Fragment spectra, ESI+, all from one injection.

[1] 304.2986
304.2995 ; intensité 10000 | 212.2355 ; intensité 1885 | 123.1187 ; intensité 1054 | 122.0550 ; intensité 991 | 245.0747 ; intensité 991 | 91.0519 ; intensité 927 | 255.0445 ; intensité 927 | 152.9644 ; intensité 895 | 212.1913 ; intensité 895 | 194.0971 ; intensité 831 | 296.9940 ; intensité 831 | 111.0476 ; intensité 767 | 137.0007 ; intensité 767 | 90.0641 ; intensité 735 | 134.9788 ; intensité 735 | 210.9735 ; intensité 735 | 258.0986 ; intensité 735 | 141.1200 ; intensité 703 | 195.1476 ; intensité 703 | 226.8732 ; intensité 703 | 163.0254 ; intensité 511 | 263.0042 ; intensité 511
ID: Ion formula C21H38N+; adduct and structure open. It comes off at 4.1 min.

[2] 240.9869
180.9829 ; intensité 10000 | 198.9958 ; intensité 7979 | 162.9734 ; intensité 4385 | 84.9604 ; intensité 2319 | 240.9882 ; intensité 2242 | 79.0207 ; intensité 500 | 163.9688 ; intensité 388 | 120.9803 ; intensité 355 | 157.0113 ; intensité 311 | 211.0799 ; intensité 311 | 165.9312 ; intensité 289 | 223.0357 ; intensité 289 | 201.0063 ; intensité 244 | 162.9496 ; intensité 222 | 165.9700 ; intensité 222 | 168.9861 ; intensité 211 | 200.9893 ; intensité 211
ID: Reads as inorganic or metal-containing ion. Estimated probability 0.80. It comes off at 4.1 min.

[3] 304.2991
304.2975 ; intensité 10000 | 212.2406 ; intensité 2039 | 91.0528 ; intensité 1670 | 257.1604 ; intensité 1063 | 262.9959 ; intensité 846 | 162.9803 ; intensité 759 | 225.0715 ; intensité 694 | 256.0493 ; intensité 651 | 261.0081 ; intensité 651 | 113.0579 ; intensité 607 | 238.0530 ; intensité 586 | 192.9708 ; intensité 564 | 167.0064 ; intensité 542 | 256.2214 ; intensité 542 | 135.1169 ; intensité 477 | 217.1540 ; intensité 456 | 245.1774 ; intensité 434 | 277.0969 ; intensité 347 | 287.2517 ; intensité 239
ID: Ion formula C21H38N+; adduct and structure open. It comes off at 4.2 min.

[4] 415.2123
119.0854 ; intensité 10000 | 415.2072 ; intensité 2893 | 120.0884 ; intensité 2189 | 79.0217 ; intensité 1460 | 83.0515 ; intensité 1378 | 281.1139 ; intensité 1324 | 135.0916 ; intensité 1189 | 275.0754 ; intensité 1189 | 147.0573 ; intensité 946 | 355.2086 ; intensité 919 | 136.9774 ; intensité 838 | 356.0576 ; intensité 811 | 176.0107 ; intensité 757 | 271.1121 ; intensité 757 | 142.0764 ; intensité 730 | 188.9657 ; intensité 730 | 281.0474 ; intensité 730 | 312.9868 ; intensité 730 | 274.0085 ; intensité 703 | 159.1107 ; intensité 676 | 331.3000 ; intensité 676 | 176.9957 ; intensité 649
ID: Ion formula probably C24H31O6+. Estimated probability 0.57. It comes off at 4.1 min.
Assigned peaks: 415.2072 C24H31O6+ (precursor); 119.0854 C9H11+

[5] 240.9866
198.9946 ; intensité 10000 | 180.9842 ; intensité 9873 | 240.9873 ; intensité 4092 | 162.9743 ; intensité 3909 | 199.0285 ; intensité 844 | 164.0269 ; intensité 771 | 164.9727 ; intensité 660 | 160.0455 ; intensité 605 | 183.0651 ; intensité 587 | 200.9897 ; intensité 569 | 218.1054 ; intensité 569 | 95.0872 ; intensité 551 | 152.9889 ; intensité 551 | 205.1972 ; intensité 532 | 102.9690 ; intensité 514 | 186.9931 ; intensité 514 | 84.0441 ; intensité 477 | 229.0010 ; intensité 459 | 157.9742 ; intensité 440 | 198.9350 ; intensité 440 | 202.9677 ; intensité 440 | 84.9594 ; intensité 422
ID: Ion formula probably C7H7FN2NaOS2+. This scan alone may not settle the call. Estimated probability 0.64. It comes off at 4.1 min.
Assigned peaks: 240.9873 C7H7FN2NaOS2+ (precursor); 180.9842 C5H3FN2NaOS+ (loss of C2H4S); 152.9889 C4H3FN2NaS+ (loss of C3H4OS); 84.0441 C4H6NO+

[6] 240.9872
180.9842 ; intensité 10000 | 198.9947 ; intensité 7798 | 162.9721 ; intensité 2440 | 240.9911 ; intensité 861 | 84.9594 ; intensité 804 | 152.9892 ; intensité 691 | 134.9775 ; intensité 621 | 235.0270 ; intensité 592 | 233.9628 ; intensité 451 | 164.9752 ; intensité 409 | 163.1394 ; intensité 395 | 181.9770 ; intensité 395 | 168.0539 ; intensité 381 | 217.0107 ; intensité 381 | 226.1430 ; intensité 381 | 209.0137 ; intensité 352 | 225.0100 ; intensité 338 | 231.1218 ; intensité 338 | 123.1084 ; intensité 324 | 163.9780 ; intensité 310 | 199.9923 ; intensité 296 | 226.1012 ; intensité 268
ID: Reads as inorganic or metal-containing ion. Estimated probability 0.80. It comes off at 4.2 min.

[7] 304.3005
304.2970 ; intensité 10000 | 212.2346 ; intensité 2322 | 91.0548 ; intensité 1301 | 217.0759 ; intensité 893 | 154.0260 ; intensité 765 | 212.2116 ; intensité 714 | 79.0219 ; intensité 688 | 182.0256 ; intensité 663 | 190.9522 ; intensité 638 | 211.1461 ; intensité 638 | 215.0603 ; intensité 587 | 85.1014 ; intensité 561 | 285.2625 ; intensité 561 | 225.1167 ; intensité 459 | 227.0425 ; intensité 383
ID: Ion formula C21H38N+; adduct and structure open. It comes off at 4.2 min.

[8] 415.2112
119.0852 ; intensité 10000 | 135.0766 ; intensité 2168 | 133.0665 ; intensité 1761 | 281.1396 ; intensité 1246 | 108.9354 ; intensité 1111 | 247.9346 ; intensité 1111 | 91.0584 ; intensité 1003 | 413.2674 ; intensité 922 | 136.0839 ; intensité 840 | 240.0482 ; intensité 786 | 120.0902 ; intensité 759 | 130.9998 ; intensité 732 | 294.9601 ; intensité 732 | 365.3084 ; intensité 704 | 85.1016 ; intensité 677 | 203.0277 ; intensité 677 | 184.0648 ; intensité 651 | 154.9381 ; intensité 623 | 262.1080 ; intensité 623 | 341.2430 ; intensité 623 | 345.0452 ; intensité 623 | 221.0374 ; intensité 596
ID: C24H31O6+; most likely C24H30O6 as [M+H]+. No structure assigned. Estimated probability 0.80. It comes off at 4.1 min.
Assigned peaks: 119.0852 C9H11+; 85.1016 C6H13+

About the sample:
Mass spectrometer: maXis
Run type: blank
Dataset: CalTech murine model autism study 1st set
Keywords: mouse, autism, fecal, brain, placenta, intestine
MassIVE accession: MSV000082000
